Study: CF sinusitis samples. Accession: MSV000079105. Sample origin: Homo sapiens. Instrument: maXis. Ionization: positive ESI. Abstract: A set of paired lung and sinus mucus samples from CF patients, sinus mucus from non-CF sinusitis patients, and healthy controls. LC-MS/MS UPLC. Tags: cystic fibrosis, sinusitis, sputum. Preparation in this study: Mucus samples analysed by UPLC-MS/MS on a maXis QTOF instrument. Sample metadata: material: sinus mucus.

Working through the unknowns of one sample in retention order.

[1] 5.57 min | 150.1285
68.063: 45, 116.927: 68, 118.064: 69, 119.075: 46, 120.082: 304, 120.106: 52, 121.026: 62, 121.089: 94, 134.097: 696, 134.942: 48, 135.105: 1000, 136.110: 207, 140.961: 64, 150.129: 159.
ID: Ranked ion formulas (unconfirmed): C10H16N+ (score 0.58, explains 45%). Top candidate: [M+H]+ of C10H15N. Under C10H16N+: peaks explained: 134.097 C9H12N+, 120.082 C8H10N+.

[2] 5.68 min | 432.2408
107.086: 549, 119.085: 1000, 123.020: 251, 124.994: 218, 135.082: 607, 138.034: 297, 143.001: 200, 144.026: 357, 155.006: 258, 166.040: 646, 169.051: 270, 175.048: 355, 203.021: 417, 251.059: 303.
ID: Tentative composition C24H34NO6+. Much of the strong signal is not assigned to this ion.

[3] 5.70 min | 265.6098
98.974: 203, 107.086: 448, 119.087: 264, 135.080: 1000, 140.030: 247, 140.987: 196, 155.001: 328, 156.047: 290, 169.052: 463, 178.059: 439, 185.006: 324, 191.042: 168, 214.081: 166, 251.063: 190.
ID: Unknown.
